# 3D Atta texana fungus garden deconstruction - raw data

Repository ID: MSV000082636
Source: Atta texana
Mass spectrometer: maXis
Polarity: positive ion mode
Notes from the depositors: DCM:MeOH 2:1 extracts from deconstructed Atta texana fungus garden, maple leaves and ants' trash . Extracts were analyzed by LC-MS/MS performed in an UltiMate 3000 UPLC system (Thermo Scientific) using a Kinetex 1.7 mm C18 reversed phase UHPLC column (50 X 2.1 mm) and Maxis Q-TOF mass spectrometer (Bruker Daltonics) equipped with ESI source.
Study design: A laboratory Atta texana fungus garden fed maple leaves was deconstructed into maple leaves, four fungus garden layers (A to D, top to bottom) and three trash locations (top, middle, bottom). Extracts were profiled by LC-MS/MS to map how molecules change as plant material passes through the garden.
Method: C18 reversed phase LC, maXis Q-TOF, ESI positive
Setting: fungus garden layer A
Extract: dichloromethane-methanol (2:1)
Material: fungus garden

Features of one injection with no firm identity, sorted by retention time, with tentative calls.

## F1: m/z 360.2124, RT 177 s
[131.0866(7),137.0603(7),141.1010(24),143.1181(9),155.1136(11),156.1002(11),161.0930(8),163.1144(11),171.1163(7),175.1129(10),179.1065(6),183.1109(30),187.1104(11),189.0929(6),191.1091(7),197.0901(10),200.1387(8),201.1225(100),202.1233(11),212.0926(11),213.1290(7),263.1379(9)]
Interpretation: Best ion formula, uncertain: C16H30N3O6+. This scan alone may not settle the call.

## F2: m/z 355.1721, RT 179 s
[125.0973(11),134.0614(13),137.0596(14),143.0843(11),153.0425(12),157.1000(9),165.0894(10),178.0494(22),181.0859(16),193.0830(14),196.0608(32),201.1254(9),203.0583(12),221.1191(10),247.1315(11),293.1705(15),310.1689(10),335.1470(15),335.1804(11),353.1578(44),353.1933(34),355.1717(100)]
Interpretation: Unassigned.

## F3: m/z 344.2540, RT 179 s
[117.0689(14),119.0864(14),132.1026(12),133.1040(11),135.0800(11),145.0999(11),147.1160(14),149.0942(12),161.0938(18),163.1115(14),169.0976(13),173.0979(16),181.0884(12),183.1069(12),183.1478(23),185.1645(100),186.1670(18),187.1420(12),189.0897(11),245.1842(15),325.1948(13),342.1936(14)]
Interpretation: Composition C17H34N3O4+; not identified further. This scan alone may not settle the call.

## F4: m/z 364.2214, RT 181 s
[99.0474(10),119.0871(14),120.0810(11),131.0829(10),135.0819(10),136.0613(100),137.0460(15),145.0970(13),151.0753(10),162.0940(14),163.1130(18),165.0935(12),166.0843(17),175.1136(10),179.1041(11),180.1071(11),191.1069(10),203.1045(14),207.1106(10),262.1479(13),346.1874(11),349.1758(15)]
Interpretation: By mass alone: 145.0970 C6H13N2O2+, 120.0810 C8H10N+.

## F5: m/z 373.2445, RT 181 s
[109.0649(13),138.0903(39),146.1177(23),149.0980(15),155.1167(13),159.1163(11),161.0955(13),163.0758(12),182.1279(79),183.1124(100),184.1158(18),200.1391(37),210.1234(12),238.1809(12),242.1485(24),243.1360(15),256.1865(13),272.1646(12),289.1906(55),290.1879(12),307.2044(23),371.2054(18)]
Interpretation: By mass alone: 159.1163 C12H15+, 146.1177 C7H16NO2+, 109.0649 C7H9O+. Ranked ion formulas (unconfirmed): C17H33N4O5+ (70% of fragment height).

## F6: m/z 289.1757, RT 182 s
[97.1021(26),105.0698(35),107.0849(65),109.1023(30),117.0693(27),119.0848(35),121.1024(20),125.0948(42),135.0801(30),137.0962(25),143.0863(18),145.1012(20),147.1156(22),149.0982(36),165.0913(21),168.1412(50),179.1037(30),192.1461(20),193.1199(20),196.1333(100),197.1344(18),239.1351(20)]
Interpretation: Best ion formula, uncertain: C13H25N2O5+. The call may need more than this one scan.

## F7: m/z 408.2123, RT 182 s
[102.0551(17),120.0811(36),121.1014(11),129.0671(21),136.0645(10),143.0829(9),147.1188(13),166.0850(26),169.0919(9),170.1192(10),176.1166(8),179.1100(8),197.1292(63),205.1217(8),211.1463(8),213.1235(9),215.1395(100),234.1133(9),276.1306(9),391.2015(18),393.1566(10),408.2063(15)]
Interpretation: Likely formula C20H29N3O6 ([M+H]+, ion C20H30N3O6+).
Structure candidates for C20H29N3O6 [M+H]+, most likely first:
- 0.14 Glu-Ile-Phe, CCC(C)C(NC(=O)C(N)CCC(=O)O)C(=O)NC(Cc1ccccc1)C(=O)O
- 0.09 Glu-Leu-Phe, CC(C)CC(NC(=O)C(N)CCC(=O)O)C(=O)NC(Cc1ccccc1)C(=O)O
- 0.03 CC(C)C(NC(=O)C(N)CCCC(=O)O)C(=O)NC(Cc1ccccc1)C(=O)O (in silico)
- 0.74 other

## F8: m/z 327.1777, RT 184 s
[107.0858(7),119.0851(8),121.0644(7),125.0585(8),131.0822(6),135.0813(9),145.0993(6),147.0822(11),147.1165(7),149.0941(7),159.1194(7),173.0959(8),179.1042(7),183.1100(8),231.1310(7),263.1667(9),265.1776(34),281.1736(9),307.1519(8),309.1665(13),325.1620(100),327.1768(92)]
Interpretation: Losses from the precursor: H2O to 309.1665. Best ion formula, uncertain: C15H28NaO6+.

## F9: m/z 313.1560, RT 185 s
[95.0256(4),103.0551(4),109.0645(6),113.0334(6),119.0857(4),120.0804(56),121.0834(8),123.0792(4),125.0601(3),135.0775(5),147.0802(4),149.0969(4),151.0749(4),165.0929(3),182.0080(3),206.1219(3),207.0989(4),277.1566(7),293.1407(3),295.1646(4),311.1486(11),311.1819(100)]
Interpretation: Best ion formula, uncertain: C18H21N2O3+. This scan alone may not settle the call. Much of the strong signal is not assigned to this ion.

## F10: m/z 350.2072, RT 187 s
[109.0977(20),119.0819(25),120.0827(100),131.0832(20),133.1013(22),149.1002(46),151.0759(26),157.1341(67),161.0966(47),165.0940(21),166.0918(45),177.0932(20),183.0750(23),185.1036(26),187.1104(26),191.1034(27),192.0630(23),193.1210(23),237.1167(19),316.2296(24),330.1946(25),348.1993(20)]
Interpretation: Best ion formula, uncertain: C18H28N3O4+.

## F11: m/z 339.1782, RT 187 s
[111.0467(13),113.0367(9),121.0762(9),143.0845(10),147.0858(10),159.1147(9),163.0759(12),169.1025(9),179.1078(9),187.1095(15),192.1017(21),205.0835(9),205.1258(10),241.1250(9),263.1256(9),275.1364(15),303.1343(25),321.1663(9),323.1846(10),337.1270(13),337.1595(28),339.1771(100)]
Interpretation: Losses from the precursor: C6H12O6 to 159.1147. By mass alone: 121.0762 C7H9N2+.

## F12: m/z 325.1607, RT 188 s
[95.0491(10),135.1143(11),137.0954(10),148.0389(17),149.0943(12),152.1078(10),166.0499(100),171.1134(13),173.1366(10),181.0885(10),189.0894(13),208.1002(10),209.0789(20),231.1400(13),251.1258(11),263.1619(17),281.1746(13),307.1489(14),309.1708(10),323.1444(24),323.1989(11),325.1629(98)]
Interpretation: Best ion formula, uncertain: C15H26NaO6+. This scan alone may not settle the call.

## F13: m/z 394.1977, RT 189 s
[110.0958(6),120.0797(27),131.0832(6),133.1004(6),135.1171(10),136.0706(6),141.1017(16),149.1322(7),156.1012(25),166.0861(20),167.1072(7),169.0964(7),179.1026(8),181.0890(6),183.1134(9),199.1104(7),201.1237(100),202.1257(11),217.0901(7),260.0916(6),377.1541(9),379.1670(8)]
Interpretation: Tentatively Glu-Val-Phe, CC(C)C(NC(=O)C(N)CCC(=O)O)C(=O)NC(Cc1ccccc1)C(=O)O or a related isomer (C19H27N3O6, [M+H]+).

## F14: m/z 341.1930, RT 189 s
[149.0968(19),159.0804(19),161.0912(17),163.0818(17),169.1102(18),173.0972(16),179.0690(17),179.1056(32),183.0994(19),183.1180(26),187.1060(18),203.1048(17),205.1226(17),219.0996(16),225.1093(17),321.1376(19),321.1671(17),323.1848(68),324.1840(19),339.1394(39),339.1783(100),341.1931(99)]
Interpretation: By mass alone: 161.0912 C6H13N2O3+, 149.0968 C10H13O+.

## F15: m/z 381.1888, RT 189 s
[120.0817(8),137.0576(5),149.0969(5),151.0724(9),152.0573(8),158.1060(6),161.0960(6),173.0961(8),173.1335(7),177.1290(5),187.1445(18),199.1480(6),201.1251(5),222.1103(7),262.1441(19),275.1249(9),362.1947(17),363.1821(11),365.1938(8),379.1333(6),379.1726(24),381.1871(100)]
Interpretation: Losses from the precursor: C6H12O6 to 201.1251. By mass alone: 149.0969 C10H13O+.

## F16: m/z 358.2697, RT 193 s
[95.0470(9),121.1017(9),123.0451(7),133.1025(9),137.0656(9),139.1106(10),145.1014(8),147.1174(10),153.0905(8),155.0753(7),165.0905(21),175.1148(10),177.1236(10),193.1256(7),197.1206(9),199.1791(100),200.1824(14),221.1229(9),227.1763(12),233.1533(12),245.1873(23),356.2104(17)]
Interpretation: Likely formula C18H35N3O4 ([M+H]+, ion C18H36N3O4+).

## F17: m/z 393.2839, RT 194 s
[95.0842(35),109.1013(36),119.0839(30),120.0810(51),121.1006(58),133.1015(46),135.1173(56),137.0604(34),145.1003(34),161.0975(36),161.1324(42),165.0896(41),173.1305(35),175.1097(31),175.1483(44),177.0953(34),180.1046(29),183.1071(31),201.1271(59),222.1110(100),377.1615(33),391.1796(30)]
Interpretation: By mass alone: 161.1324 C12H17+, 137.0604 C8H9O2+, 135.1173 C10H15+, 133.1015 C10H13+, 121.1006 C9H13+, 120.0810 C8H10N+, 109.1013 C8H13+.

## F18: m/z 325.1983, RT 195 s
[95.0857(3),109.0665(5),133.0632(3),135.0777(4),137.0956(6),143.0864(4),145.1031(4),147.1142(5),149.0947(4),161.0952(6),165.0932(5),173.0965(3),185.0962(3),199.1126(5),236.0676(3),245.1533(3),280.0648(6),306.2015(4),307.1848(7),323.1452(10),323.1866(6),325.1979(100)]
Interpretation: Best ion formula, uncertain: C16H30NaO5+. This scan alone may not settle the call.

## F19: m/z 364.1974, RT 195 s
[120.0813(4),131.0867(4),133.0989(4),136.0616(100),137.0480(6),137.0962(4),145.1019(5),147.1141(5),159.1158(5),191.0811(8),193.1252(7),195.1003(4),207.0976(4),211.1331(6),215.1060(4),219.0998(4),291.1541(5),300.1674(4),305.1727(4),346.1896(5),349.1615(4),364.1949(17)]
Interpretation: Best ion formula, uncertain: C17H26N5O4+.

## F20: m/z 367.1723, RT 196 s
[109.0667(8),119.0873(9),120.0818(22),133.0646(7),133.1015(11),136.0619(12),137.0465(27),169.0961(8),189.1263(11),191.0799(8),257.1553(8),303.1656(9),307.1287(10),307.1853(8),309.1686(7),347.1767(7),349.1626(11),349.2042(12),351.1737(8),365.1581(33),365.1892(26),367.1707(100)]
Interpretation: Losses from the precursor: H2O to 349.1626. By mass alone: 133.1015 C10H13+.

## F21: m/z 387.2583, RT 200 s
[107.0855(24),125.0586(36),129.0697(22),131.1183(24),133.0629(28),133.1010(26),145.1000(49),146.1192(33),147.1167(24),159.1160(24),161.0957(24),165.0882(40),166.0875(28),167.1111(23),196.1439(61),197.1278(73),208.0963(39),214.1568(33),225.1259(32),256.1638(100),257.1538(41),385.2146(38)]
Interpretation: By mass alone: 159.1160 C12H15+, 147.1167 C11H15+, 133.1010 C10H13+, 131.1183 C6H15N2O+, 129.0697 C10H9+, 107.0855 C8H11+.

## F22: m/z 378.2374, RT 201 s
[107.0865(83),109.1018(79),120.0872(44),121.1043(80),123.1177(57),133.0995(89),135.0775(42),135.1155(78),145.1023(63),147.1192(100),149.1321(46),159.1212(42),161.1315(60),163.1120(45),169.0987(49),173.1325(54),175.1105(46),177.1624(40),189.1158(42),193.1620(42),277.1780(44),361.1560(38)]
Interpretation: Best ion formula, uncertain: C20H32N3O4+. This scan alone may not settle the call.
